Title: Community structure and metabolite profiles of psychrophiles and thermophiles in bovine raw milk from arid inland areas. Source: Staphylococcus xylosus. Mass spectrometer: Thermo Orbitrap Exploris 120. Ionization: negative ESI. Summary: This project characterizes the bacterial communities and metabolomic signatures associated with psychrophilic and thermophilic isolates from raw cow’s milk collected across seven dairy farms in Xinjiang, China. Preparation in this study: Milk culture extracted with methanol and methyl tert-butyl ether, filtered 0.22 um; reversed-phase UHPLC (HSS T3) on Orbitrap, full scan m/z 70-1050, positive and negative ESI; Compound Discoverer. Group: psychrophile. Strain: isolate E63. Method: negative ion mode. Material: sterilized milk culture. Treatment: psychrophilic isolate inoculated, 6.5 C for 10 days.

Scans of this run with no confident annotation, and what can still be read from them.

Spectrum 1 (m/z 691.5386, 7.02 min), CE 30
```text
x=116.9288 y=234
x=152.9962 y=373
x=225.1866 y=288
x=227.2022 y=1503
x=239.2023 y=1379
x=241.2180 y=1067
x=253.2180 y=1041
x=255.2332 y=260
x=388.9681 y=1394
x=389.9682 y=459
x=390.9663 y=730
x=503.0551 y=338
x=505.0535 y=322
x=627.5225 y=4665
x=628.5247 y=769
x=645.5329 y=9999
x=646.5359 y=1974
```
Reads as inorganic or metal-containing ion.

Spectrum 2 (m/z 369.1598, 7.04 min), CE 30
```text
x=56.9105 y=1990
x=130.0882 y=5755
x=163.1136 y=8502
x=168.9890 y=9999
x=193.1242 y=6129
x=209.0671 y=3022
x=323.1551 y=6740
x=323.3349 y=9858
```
Mass differences fit CH2O2 to 323.1551.

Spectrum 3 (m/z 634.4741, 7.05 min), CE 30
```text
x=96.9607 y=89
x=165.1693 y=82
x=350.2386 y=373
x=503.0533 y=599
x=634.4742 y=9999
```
Tentative composition C34H68NO7S-. This ion alone may not settle the call.

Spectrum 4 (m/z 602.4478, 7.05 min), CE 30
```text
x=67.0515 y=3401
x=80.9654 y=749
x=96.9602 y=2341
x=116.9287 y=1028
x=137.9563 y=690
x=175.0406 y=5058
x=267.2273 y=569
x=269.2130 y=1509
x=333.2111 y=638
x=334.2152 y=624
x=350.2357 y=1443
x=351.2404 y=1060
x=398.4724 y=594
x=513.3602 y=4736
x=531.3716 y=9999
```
Likely formula C33H65NO6S ([M-H]-, ion C33H64NO6S-). Likely class: Fatty Acyls. This scan alone may not settle the call.
Peaks:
80.9654: HO3S-
96.9602: HO4S-
175.0406: C10H7O3-
269.2130: C16H29O3-
333.2111: C17H33O4S-
531.3716: C29H55O6S- loss of C4H9N
Ranked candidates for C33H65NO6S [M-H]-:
28% CCCCCCCCC=CCCCCC(O)C(=O)NC(CS(=O)(=O)O)C(O)CCCCCCCCCCCCCC
72% none of these

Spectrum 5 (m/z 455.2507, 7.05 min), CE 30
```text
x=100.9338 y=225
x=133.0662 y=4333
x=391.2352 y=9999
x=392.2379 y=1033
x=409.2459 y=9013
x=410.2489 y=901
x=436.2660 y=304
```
Mass differences fit CH2O2 to 409.2459, CH2O2 + H2O to 391.2352.

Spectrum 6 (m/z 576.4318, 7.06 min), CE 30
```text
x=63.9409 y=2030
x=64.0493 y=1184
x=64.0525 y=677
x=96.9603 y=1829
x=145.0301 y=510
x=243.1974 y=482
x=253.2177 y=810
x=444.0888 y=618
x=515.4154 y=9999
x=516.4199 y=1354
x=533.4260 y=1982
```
Mass differences fit HNCO to 533.4260. Tentative formulas, best first: C31H62NO6S- (61% of fragment height).

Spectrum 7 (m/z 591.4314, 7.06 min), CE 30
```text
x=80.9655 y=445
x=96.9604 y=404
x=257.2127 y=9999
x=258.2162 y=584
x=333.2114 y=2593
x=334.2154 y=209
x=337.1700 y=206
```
Tentative formulas, best first: C32H63O7S- (85% of fragment height).

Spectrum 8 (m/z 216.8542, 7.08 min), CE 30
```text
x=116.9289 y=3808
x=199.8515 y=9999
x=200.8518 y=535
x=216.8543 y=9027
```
Reads as inorganic or metal-containing ion.

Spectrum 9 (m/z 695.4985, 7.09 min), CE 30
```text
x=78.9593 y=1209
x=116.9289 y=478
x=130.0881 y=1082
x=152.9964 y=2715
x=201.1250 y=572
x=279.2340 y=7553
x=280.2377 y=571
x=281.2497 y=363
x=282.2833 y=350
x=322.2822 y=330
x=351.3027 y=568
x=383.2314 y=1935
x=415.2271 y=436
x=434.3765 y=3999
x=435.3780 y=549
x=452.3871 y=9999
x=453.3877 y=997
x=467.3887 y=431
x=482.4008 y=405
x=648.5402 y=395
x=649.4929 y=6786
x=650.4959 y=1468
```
Mass differences fit CH2O2 to 649.4929.

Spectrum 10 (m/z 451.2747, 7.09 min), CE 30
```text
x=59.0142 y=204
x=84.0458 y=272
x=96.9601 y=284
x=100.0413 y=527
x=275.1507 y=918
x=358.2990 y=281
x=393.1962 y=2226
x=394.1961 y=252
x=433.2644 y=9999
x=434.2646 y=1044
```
Mass differences fit H2O to 433.2644.

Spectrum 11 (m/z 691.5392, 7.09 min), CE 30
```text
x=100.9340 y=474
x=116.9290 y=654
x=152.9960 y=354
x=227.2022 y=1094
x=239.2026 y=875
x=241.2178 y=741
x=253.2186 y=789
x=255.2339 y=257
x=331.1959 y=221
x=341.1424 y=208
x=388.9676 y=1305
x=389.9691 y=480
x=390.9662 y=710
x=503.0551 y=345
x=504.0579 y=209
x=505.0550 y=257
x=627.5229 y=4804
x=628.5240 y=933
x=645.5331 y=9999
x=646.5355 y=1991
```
Reads as inorganic or metal-containing ion.

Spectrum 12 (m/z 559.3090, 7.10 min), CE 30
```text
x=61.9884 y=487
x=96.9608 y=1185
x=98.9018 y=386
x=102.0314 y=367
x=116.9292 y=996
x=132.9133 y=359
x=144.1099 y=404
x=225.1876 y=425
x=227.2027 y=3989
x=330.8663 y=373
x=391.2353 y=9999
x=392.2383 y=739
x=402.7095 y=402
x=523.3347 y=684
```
Tentative formulas, best first: C26H52ClO8S- (61% of fragment height).

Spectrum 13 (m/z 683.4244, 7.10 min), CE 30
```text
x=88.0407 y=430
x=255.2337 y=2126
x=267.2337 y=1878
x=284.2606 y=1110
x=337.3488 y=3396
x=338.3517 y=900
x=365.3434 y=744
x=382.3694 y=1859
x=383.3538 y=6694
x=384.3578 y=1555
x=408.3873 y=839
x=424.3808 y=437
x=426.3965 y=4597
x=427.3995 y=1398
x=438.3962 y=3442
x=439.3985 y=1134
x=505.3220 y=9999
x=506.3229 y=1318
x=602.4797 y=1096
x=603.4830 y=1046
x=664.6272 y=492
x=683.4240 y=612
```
Tentative formulas, best first: C37H64ClN2O5S- (86% of fragment height). The spectrum may be mixed.

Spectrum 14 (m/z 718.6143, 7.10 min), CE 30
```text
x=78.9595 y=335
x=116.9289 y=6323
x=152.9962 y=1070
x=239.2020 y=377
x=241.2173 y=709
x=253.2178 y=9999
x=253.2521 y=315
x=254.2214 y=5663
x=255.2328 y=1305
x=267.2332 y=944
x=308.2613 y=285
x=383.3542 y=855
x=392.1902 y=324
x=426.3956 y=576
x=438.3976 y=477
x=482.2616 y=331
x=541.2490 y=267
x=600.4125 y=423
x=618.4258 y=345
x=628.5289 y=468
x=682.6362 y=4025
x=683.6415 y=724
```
Likely the lipid Cer 42:0;O4 (C42H85NO5, [M+Cl]-). This ion alone may not settle the call. The spectrum may be mixed.
Peaks:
152.9962: C4H6ClO4-
241.2173: C15H29O2-
253.2178: C16H29O2-
255.2328: C16H31O2-
267.2332: C17H31O2-
383.3542: C24H47O3-
426.3956: C26H52NO3-
682.6362: C42H84NO5- loss of HCl

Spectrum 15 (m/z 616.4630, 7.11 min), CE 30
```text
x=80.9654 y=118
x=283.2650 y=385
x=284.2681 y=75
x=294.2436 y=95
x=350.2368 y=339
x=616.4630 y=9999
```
Likely formula C34H67NO6S ([M-H]-, ion C34H66NO6S-). Likely class: Fatty Acyls. This scan alone may not settle the call.
Peaks:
80.9654: HO3S-
283.2650: C18H35O2-
294.2436: C18H32NO2-
350.2368: C17H36NO4S-
616.4630: C34H66NO6S- precursor
Ranked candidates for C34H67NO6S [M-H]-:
35% Flavocristamide A, CC(C)CCCCCCCCCC=CC(O)C(CS(=O)(=O)O)NC(=O)CC(O)CCCCCCCCCCCC(C)C
5% CCCCCCCCCCCCC=CC(O)C(CS(=O)(=O)O)NC(=O)C(O)CCCCCCCCCCCCCCC
60% none of these

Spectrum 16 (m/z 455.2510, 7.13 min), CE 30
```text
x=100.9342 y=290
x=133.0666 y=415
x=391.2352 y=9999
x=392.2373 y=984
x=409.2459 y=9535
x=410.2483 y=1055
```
Mass differences fit CH2O2 to 409.2459, CH2O2 + H2O to 391.2352.

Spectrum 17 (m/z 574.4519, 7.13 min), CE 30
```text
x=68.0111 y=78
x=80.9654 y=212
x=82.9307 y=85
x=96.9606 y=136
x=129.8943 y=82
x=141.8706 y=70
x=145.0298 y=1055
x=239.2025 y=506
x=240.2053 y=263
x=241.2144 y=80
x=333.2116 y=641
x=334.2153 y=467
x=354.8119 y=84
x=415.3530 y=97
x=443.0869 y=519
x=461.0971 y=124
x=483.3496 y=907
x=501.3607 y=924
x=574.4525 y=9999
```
Tentative composition C32H64NO5S-.

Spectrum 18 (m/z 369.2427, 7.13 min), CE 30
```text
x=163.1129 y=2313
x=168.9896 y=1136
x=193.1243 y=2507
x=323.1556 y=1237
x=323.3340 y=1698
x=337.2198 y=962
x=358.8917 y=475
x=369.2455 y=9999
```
Likely formula C24H34O3 ([M-H]-, ion C24H33O3-). This scan alone may not settle the call. The spectrum may be mixed.
Peaks:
163.1129: C11H15O-
193.1243: C12H17O2- loss of C12H16O
337.2198: C23H29O2- loss of CH4O
369.2455: C24H33O3- precursor

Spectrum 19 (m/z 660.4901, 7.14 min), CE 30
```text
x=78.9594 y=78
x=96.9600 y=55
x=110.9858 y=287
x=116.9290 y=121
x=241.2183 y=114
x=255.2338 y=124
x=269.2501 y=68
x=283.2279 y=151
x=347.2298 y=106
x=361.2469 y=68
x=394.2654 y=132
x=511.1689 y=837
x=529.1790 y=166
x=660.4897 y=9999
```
Tentative composition C36H70NO7S-. This ion alone may not settle the call.

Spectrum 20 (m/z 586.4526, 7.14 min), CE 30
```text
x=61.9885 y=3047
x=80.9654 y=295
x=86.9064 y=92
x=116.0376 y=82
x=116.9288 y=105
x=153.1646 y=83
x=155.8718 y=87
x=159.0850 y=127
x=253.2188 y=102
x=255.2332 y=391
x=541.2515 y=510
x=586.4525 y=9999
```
Tentative composition C33H64NO5S-. Likely class: Fatty Acyls. The spectrum may be mixed.
Peaks:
80.9654: HO3S-
159.0850: C8H15OS-
255.2332: C16H31O2-
586.4525: C33H64NO5S- precursor

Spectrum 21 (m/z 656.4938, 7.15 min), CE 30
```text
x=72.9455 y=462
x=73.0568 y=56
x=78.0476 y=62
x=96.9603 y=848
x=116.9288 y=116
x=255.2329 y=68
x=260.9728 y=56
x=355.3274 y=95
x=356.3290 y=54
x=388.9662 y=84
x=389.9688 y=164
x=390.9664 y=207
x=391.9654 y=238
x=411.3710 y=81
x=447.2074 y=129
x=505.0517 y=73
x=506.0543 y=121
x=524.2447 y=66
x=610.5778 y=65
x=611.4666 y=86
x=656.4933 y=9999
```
Likely formula C37H71NO6S ([M-H]-, ion C37H70NO6S-).

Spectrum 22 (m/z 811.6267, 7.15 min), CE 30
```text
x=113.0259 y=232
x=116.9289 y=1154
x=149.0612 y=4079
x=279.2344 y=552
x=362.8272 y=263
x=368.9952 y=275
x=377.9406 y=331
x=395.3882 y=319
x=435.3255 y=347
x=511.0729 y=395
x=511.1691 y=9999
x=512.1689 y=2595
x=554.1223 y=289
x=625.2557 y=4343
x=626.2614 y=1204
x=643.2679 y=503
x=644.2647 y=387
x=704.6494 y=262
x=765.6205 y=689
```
Tentative composition C54H83O5-. Much of the strong signal is not assigned to this ion.
